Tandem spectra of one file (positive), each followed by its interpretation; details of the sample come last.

{"Title": 1, "Precursor": 206.1374, "mz_array": [206.139, 188.126, 76.079, 113.058, 163.937], "intensity_array": [100, 24, 8, 6, 6], "label": ["precursor", "C9H18NO3+", "", "C6H9O2+", ""]}
Interpretation: Likely Dexpanthenol, CC(C)(CO)C(O)C(=O)NCCCO (C9H19NO4, [M+H]+). Retention 118 s.
Structure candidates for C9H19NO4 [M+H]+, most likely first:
Dexpanthenol, CC(C)(CO)C(O)C(=O)NCCCO (0.76)
something else (0.24)

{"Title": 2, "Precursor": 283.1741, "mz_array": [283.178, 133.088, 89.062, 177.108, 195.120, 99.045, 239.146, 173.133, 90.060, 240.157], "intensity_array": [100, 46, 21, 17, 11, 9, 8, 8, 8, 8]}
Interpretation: Ion formula C12H27O7+; adduct and structure open. A better scan would help confirm this. Retention 119 s.

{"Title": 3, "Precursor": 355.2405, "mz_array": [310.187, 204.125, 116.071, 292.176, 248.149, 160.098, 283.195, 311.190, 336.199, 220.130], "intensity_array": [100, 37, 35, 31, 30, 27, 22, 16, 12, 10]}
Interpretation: By mass alone: 116.071 C5H10NO2+. Ranked ion formulas (unconfirmed): C19H35N2O2S+ (58% of fragment height). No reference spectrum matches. Retention 123 s.

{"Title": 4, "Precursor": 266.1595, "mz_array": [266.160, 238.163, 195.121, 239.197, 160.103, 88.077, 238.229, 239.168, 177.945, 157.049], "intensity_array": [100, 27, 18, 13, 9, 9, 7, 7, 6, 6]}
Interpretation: Losses from the precursor: CO to 238.163. By mass alone: 88.077 C4H10NO+. No formula scored well. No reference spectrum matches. Retention 116 s.

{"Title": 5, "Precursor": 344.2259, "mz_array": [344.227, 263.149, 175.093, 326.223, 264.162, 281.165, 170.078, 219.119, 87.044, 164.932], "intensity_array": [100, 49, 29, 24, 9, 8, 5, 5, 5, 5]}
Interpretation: Ion formula probably C14H34NO8+. A better scan would help confirm this. Retention 120 s.

{"Title": 6, "Precursor": 263.1482, "mz_array": [87.044, 175.097, 131.072, 104.107, 201.117, 97.065, 243.044, 199.071, 219.121], "intensity_array": [100, 39, 32, 23, 20, 16, 14, 12, 6], "label": ["C4H7O2+", "C8H15O4+", "", "", "", "C6H9O+", "", "", "C10H19O5+"]}
Interpretation: Ion formula probably C12H23O6+. Retention 121 s.
Structure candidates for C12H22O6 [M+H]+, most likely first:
1,5,8,11,14,17-hexaoxaspiro[2.15]octadecane, C1COCCOCC2(COCCOCCO1)CO2 (0.20)
1,4,7,10,13,16-hexaoxacyclooctadec-17-ene, C1=COCCOCCOCCOCCOCCO1 (0.06)
something else (0.74)

{"Title": 7, "Precursor": 263.1467, "mz_array": [87.044, 175.099, 131.070, 215.099, 245.104, 217.186], "intensity_array": [100, 25, 16, 12, 8, 4], "label": ["C4H7O2+", "", "C6H11O3+", "", "", ""]}
Interpretation: Ion C12H23O6+, likely [M+H]+ of C12H22O6; structure open. Retention 120 s.

{"Title": 8, "Precursor": 344.2264, "mz_array": [344.229, 263.151, 175.097, 326.219, 87.046, 132.075, 264.159, 156.983, 245.136, 157.084], "intensity_array": [100, 97, 27, 23, 14, 9, 9, 8, 8, 7], "label": ["precursor", "C12H23O6+", "C8H15O4+", "C14H32NO7+", "C4H7O2+", "", "", "", "C12H21O5+", ""]}
Interpretation: Ion formula probably C14H34NO8+. A better scan would help confirm this. Retention 117 s.

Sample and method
Mass spectrometer: maXis
Run type: blank
Title: skin swabs
